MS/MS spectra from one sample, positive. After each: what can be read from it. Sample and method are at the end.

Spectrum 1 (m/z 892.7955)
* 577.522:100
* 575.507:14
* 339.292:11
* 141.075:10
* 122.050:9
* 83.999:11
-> Tentative composition C55H106NO7+.
Peak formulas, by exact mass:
  339.292 C24H37N+•
  575.507 C37H67O4+
  577.522 C37H69O4+

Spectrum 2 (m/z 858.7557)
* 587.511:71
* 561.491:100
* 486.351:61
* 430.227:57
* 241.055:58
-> The ion is C54H100NO6+.

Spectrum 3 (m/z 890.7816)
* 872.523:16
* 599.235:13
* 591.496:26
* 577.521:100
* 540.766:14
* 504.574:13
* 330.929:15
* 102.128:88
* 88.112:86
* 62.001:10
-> Small ions: 102.128 C6H16N+, 88.112 C5H14N+. No confident formula. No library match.

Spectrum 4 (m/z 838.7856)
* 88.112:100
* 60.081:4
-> Tentative composition C52H104NO6+.

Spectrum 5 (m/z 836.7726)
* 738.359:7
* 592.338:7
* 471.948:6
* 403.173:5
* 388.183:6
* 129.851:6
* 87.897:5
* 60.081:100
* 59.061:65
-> Tentative composition C52H102NO6+.
Peak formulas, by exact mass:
  60.081 C3H10N+

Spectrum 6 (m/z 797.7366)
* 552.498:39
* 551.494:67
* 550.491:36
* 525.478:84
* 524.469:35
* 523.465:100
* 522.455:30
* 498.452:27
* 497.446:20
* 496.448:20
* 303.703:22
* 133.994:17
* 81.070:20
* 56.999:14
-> Tentative composition C48H97N2O6+. Another ion of the same compound would help confirm this.
Peak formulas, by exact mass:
  81.070 C6H9+
  498.452 C30H60NO4+
  552.498 C34H66NO4+

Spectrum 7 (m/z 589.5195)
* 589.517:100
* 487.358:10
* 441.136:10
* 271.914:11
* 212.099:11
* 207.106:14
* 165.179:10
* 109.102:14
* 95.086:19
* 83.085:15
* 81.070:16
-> Tentative composition C38H69O4+.

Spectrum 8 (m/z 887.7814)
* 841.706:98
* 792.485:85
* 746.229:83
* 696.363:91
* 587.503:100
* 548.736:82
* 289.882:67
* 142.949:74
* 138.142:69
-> The ion is C55H103N2O6+. Another ion of the same compound would help confirm this. Much of the strong signal is not assigned to this ion.

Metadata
Source: Homo sapiens
MS platform: Thermo Q Exactive Orbitrap
Strain: 22Rv1
Extract: butanol-methanol 1:1
Genotype: wild type control
Material: prostate cancer cells
Sample: chromatography: Reversed phase; Acquity CSH C18 (100 x 2.1mm, 1.7um); condition: 22rv1_CTL
Project: THEM6-mediated lipid remodelling sustains stress resistance in cancer (Part 2)
Repository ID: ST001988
